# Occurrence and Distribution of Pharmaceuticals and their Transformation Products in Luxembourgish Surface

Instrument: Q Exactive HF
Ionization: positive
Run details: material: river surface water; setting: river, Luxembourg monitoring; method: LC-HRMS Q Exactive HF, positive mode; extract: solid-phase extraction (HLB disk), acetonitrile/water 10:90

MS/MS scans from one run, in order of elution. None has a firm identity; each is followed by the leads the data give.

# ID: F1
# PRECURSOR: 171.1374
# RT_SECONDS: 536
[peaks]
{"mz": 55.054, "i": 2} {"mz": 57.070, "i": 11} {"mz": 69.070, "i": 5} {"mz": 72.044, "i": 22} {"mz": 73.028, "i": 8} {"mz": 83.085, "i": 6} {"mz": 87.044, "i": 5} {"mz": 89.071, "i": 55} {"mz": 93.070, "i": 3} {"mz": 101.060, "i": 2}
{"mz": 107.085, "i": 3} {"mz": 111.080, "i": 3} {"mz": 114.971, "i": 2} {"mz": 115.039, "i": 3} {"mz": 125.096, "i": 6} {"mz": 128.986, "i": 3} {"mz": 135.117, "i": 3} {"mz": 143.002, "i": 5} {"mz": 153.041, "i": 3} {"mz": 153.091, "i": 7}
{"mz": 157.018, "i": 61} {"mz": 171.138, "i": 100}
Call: Likely formula C10H18O2 ([M+H]+, ion C10H19O2+).

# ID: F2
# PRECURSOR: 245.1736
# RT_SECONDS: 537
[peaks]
{"mz": 57.070, "i": 21}[C4H9+] {"mz": 76.103, "i": 5} {"mz": 79.054, "i": 5}[C6H7+] {"mz": 87.044, "i": 22}[C4H7O2+] {"mz": 89.060, "i": 6}[C4H9O2+] {"mz": 115.039, "i": 100}[C5H7O3+] {"mz": 122.068, "i": 9} {"mz": 129.054, "i": 6}[C6H9O3+] {"mz": 133.049, "i": 14}[C5H9O4+] {"mz": 160.951, "i": 5}
{"mz": 166.095, "i": 5} {"mz": 168.043, "i": 5} {"mz": 173.071, "i": 10} {"mz": 189.066, "i": 6} {"mz": 197.090, "i": 5}
Call: Likely formula C13H24O4 ([M+H]+, ion C13H25O4+). Confidence 0.78.

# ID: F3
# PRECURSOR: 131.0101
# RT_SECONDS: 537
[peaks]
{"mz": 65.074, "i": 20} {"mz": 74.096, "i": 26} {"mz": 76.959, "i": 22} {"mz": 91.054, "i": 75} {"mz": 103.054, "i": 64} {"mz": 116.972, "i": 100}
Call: No confident match or formula.

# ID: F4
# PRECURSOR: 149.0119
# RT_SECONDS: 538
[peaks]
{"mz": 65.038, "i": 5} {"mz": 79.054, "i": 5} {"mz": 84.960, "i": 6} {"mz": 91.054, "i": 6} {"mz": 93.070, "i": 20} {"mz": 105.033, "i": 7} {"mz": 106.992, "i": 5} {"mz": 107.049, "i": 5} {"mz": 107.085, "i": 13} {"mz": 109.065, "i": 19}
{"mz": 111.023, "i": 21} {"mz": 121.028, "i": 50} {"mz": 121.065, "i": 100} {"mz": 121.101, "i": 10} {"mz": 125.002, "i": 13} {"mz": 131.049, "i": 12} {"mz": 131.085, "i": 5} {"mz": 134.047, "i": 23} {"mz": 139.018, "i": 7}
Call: No confident match or formula.

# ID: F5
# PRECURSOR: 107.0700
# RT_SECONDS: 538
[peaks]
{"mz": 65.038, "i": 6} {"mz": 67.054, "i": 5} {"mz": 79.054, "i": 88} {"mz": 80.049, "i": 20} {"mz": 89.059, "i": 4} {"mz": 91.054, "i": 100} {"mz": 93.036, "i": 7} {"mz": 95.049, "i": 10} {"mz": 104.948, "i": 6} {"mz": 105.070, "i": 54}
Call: Tentative composition C4H11O3+. This spectrum alone may not be enough to confirm it.

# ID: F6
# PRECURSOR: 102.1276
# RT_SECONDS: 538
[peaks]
{"mz": 56.050, "i": 2} {"mz": 57.070, "i": 3}[C4H9+ (C2H7N lost)] {"mz": 58.065, "i": 7}[C3H8N+ (C3H8 lost)] {"mz": 60.044, "i": 1} {"mz": 72.081, "i": 2}[C4H10N+ (C2H6 lost)] {"mz": 74.060, "i": 10} {"mz": 74.096, "i": 11}[C4H12N+ (C2H4 lost)] {"mz": 84.081, "i": 1} {"mz": 85.028, "i": 1} {"mz": 85.065, "i": 1}
{"mz": 102.128, "i": 100}[C6H16N+ precursor]
Call: [M+H]+ of C6H15N; best candidate, uncertain: Triethylamine, CCN(CC)CC. Confidence 0.56.
Candidates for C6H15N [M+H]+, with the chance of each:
Triethylamine, CCN(CC)CC: 56%
none of these: 44%

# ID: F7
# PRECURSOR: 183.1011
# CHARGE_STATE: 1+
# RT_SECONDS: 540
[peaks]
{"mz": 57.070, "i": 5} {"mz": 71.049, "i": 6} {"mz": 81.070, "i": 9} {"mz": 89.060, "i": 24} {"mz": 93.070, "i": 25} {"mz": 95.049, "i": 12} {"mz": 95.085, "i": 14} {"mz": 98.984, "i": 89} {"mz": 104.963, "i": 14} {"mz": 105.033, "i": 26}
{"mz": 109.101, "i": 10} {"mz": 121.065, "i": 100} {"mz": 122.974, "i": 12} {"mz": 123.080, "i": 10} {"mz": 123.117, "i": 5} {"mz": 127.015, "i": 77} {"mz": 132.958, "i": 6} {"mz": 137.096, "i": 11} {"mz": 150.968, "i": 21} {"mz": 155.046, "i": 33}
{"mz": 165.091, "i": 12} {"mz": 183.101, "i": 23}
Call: Likely formula C10H14O3 ([M+H]+, ion C10H15O3+).

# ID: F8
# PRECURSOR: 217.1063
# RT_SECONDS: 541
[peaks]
{"mz": 83.049, "i": 4}[C5H7O+] {"mz": 83.085, "i": 5}[C6H11+] {"mz": 85.065, "i": 5}[C5H9O+] {"mz": 89.023, "i": 3} {"mz": 89.060, "i": 13}[C4H9O2+] {"mz": 101.060, "i": 7}[C5H9O2+] {"mz": 102.055, "i": 19} {"mz": 111.044, "i": 35}[C6H7O2+] {"mz": 129.054, "i": 16}[C6H9O3+ (C4H8O2 lost)] {"mz": 143.081, "i": 7}
{"mz": 155.070, "i": 93}[C8H11O3+ (C2H6O2 lost)] {"mz": 173.081, "i": 75}[C8H13O4+ (C2H4O lost)] {"mz": 189.087, "i": 28} {"mz": 199.096, "i": 8}[C10H15O4+ (H2O lost)] {"mz": 217.106, "i": 100}[C10H17O5+ precursor]
Call: Tentatively Lactone G (AA-DEG), O=C1CCCCC(=O)OCCOCCO1 or a related isomer (C10H16O5, [M+H]+). Confidence 0.60.
Candidates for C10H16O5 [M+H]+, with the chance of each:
Lactone G (AA-DEG), O=C1CCCCC(=O)OCCOCCO1: 46%
none of these: 54%
